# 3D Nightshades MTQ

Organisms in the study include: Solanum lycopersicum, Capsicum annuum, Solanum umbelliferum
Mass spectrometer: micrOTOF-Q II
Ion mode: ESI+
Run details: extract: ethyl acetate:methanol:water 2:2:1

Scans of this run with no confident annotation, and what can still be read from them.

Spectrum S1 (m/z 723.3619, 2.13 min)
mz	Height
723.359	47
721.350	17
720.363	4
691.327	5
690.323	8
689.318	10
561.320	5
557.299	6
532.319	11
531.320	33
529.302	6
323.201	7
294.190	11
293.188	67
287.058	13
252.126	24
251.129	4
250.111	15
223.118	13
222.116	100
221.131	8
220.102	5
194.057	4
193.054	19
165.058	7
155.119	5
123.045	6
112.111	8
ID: Tentative composition C38H51N4O10+. Confidence 0.65.
Peak assignments: m/z 112.111 C7H14N+; m/z 123.045 C7H7O2+; m/z 155.119 C8H15N2O+; m/z 323.201 C22H27O2+; m/z 689.318 C37H45N4O9+; m/z 723.359 C38H51N4O10+ precursor

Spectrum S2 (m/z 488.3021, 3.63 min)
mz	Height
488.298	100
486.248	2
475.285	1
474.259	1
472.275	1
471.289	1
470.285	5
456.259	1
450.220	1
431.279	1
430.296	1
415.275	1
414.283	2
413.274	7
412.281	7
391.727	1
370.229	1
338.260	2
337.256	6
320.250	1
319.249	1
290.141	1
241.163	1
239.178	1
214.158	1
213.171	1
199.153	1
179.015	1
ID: [M+Na]+ of C26H43NO6; best candidate, uncertain: glycocholic acid, CC(CCC(=O)NCC(=O)O)C1CCC2C3C(O)CC4CC(O)CCC4(C)C3CC(O)C12C. Confidence 0.58.
Structure candidates for C26H43NO6 [M+Na]+, most likely first: glycocholic acid, CC(CCC(=O)NCC(=O)O)C1CCC2C3C(O)CC4CC(O)CCC4(C)C3CC(O)C12C: 0.58; CC(CCC(=O)NCC(=O)O)C1CCC2C3(O)CCC4CC(O)CCC4(C)C3CC(O)C12C: 0.04; something else: 0.38
Peak assignments: m/z 290.141 C16H20NO4+; m/z 319.249 C17H35O5+; m/z 470.285 C26H41NNaO5+; m/z 488.298 C26H43NNaO6+ precursor

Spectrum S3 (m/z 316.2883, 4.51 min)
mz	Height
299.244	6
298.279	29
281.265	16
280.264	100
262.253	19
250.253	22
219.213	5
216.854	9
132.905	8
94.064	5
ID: Tentative composition C18H38NO3+. A better scan would help confirm this. Confidence 0.53.
Peak assignments: m/z 94.064 C6H8N+; m/z 219.213 C16H27+; m/z 250.253 C17H32N+; m/z 262.253 C18H32N+; m/z 280.264 C18H34NO+

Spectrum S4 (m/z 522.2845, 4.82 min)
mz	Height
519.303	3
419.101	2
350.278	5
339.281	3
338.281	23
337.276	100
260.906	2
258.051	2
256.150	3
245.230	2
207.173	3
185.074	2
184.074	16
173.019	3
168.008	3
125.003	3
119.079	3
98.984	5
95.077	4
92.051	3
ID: Tentatively the lipid LPS 18:2 (C24H44NO9P, [M+H]+). Confidence 0.55.
Peak assignments: m/z 98.984 H4O4P+; m/z 337.276 C21H37O3+

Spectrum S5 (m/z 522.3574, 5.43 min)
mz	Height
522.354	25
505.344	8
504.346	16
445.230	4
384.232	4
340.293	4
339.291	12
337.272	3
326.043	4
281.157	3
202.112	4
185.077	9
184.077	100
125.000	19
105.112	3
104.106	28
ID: The ion is C26H53NO7P+. Class: Glycerophospholipids. A better scan would help confirm this. Confidence 0.94.
Peak assignments: m/z 104.106 C5H14NO+; m/z 125.000 C2H6O4P+; m/z 184.077 C12H10NO+; m/z 339.291 C21H39O3+; m/z 504.346 C26H51NO6P+; m/z 522.354 C26H53NO7P+ precursor

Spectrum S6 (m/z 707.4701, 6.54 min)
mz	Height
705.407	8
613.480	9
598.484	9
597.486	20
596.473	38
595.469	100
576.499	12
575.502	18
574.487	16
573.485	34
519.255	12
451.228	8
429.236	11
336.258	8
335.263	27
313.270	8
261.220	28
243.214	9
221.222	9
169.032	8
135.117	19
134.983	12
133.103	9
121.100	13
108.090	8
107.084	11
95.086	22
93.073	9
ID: [M+Na]+ of C38H69O8P; a weak lead is CCC=CCC=CCC=CCCCCCCCC(=O)OC(COC(=O)CCCCCCCCCCCCCCC)COP(=O)(O)OC or something close to it. Another ion of the same compound would help confirm this. Confidence 0.51.
Peak assignments: m/z 95.086 C7H11+; m/z 133.103 C10H13+; m/z 135.117 C10H15+; m/z 313.270 C19H37O3+; m/z 597.486 C37H66NaO4+; m/z 613.480 C37H66NaO5+

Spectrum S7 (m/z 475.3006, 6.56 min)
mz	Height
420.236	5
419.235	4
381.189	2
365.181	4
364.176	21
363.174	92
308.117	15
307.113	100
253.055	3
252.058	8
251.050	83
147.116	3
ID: Ion C28H44O4P+, likely [M+H]+ of C28H43O4P; structure open. Confidence 0.89.
Structure candidates for C28H43O4P [M+H]+, most likely first: bis(2,4-ditert-butylphenyl) hydrogen phosphate, CC(C)(C)c1ccc(OP(=O)(O)Oc2ccc(C(C)(C)C)cc2C(C)(C)C)c(C(C)(C)C)c1: 0.30; bis(2,6-ditert-butylphenyl) hydrogen phosphate, CC(C)(C)c1cccc(C(C)(C)C)c1OP(=O)(O)Oc1c(C(C)(C)C)cccc1C(C)(C)C: 0.07; CC(C)(C)CC(C)(C)c1ccc(OP(=O)(O)Oc2ccc(C(C)(C)CC(C)(C)C)cc2)cc1: 0.04; bis(3,5-ditert-butylphenyl) hydrogen phosphate, CC(C)(C)c1cc(OP(=O)(O)Oc2cc(C(C)(C)C)cc(C(C)(C)C)c2)cc(C(C)(C)C)c1: 0.03; something else: 0.56
Peak assignments: m/z 307.113 C16H20O4P+; m/z 363.174 C20H28O4P+; m/z 419.235 C24H36O4P+

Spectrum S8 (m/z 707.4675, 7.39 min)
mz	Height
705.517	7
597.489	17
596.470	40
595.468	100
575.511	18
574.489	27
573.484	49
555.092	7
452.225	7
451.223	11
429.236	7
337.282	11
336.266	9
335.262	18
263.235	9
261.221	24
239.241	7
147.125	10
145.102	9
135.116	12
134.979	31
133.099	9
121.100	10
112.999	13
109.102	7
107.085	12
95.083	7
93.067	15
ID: Likely CCC=CCC=CCC=CCCCCCCCC(=O)OC(COC(=O)CCCCCCCCCCCCCCC)COP(=O)(O)OC or a close isomer (C38H69O8P, [M+Na]+). Another ion of the same compound would help confirm this. Confidence 0.81.
Peak assignments: m/z 109.102 C8H13+; m/z 145.102 C11H13+; m/z 335.262 C21H35O3+; m/z 451.223 C22H37NaO6P+; m/z 597.489 C37H66NaO4+

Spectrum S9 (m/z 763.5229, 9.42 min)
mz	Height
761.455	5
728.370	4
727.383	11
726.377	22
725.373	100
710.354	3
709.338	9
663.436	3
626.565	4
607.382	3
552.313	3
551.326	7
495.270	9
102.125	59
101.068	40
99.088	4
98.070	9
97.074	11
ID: Tentative composition C42H77NaO8P+. Another ion of the same compound would help confirm this. Much of the strong signal is not assigned to this ion.

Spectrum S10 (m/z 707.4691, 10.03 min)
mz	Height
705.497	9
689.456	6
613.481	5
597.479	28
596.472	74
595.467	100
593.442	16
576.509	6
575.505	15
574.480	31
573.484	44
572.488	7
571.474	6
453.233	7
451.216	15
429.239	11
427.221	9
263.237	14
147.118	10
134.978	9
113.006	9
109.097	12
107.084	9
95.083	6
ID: Likely CCC=CCC=CCC=CCCCCCCCC(=O)OCC(COP(=O)(O)OC)OC(=O)CCCCCCCC=CCC=CCC=CCC or a close isomer (C40H67O8P, [M+H]+). Confidence 0.73.
Structure candidates for C40H67O8P [M+H]+, most likely first: CCC=CCC=CCC=CCC=CCCCCC(=O)OC(COC(=O)CCCCCCCC=CCC=CCCCCC)COP(=O)(O)OC: 0.14; CCC=CCC=CCC=CCCCCCCCC(=O)OCC(COP(=O)(O)OC)OC(=O)CCCCCCCC=CCC=CCC=CCC: 0.11; CCC=CCC=CCC=CCC=CCC=CCCCCCC(=O)OC(COC(=O)CCCCCCCC=CCCCC)COP(=O)(O)OC: 0.07; CCC=CCC=CCC=CCCCCCCCCCC(=O)OC(COC(=O)CCCCCC=CCC=CCC=CCC)COP(=O)(O)OC: 0.06; CCC=CCC=CCC=CCC=CCCCCCCC(=O)OC(COC(=O)CCCCCCCC=CCC=CCCC)COP(=O)(O)OC: 0.06; something else: 0.56
Peak assignments: m/z 107.084 C8H11+; m/z 147.118 C11H15+; m/z 263.237 C18H31O+; m/z 427.221 C22H36O6P+; m/z 429.239 C22H38O6P+; m/z 571.474 C37H63O4+; m/z 575.505 C37H67O4+; m/z 689.456 C40H66O7P+
